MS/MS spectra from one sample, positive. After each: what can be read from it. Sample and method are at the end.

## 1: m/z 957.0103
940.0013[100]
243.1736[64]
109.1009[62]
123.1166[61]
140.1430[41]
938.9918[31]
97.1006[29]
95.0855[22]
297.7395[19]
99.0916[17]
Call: Fragments with one fitting formula: 140.1430 C9H18N+, 123.1166 C9H15+, 109.1009 C8H13+, 99.0916 C5H11N2+, 97.1006 C7H13+, 95.0855 C7H11+. RT 73.8 min.

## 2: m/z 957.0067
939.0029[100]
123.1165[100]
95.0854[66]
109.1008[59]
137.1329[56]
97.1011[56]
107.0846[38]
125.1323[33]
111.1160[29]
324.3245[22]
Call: Fragments with one fitting formula: 137.1329 C10H17+, 125.1323 C9H17+, 123.1165 C9H15+, 111.1160 C8H15+, 109.1008 C8H13+, 97.1011 C7H13+, 95.0854 C7H11+. RT 73.9 min.

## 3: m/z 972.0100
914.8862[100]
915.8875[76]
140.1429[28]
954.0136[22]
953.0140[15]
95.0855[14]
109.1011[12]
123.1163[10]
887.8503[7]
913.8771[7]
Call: Fragments with one fitting formula: 140.1429 C9H18N+, 123.1163 C9H15+, 109.1011 C8H13+, 95.0855 C7H11+. RT 73.8 min.

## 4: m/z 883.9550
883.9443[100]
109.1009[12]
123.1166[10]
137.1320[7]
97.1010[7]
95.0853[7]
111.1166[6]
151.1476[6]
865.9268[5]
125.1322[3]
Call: Fragments with one fitting formula: 151.1476 C11H19+, 137.1320 C10H17+, 125.1322 C9H17+, 123.1166 C9H15+, 111.1166 C8H15+, 109.1009 C8H13+, 97.1010 C7H13+, 95.0853 C7H11+. RT 73.8 min.

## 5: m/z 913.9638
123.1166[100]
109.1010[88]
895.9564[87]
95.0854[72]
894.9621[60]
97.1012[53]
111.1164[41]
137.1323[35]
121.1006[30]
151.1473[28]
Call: Precursor loses H2O to 895.9564. Fragments with one fitting formula: 151.1473 C11H19+, 137.1323 C10H17+, 123.1166 C9H15+, 121.1006 C9H13+, 111.1164 C8H15+, 109.1010 C8H13+, 97.1012 C7H13+, 95.0854 C7H11+. RT 73.9 min.

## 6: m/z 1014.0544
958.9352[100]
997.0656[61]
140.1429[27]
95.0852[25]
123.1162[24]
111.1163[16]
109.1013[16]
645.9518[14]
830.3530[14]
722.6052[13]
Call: Fragments with one fitting formula: 140.1429 C9H18N+, 123.1162 C9H15+, 111.1163 C8H15+, 109.1013 C8H13+, 95.0852 C7H11+. RT 74.0 min.

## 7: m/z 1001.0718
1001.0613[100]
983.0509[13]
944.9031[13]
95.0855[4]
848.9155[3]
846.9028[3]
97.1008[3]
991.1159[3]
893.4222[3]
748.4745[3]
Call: Fragments with one fitting formula: 97.1008 C7H13+, 95.0855 C7H11+. RT 74.0 min.

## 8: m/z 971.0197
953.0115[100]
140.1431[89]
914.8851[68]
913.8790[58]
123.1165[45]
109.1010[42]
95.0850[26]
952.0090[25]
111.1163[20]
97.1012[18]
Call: Precursor loses H2O to 953.0115. Fragments with one fitting formula: 140.1431 C9H18N+, 123.1165 C9H15+, 111.1163 C8H15+, 109.1010 C8H13+, 97.1012 C7H13+, 95.0850 C7H11+. RT 74.0 min.

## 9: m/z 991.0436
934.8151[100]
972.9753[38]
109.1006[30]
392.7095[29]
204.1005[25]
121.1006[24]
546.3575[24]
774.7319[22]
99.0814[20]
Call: Fragments with one fitting formula: 121.1006 C9H13+, 109.1006 C8H13+, 99.0814 C6H11O+. RT 73.7 min.

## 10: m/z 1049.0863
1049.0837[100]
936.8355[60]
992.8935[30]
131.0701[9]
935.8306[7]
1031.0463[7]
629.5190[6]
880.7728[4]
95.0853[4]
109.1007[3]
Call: Fragments with one fitting formula: 109.1007 C8H13+, 95.0853 C7H11+. RT 73.7 min.

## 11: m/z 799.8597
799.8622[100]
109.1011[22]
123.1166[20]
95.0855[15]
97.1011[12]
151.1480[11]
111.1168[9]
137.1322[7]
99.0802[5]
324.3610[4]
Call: Fragments with one fitting formula: 151.1480 C11H19+, 137.1322 C10H17+, 123.1166 C9H15+, 111.1168 C8H15+, 109.1011 C8H13+, 97.1011 C7H13+, 95.0855 C7H11+. RT 73.8 min.

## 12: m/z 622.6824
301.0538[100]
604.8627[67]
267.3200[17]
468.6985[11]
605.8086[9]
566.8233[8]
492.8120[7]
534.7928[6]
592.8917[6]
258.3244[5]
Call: Ion formula probably C42H88NO+. A better scan would help confirm this. RT 74.0 min.

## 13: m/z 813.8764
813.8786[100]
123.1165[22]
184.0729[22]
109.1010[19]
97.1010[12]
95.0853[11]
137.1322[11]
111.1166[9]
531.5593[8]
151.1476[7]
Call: Fragments with one fitting formula: 151.1476 C11H19+, 137.1322 C10H17+, 123.1165 C9H15+, 111.1166 C8H15+, 109.1010 C8H13+, 97.1010 C7H13+, 95.0853 C7H11+. RT 74.1 min.

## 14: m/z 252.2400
140.1430[100] "C9H18N+"
153.1381[47] "C9H17N2+"
252.2429[39] "C15H30N3+ (precursor)"
180.1741[20] "C12H22N+"
195.1849[12] "C12H23N2+"
138.1273[8] "C9H16N+"
155.1537[6] "C9H19N2+"
98.0962[4]
113.1069[3]
99.0916[1]
Call: Likely formula C15H29N3 ([M+H]+, ion C15H30N3+). RT 73.8 min.

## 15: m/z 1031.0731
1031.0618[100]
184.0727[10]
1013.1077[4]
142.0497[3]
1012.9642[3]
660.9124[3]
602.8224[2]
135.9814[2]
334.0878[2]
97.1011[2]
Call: Fragments with one fitting formula: 142.0497 C6H8NO3+, 97.1011 C7H13+. RT 73.9 min.

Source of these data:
Organism: Homo sapiens
Instrument: LTQ Orbitrap Velos
Study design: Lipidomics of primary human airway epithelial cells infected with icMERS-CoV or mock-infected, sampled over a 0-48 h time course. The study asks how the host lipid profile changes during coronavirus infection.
This injection: time: 24 h; method: lipidomics LC-MS/MS positive mode, HSS T3 column, LTQ Orbitrap Velos; material: primary human airway epithelial cells; treatment: icMERS-CoV infection
Dataset: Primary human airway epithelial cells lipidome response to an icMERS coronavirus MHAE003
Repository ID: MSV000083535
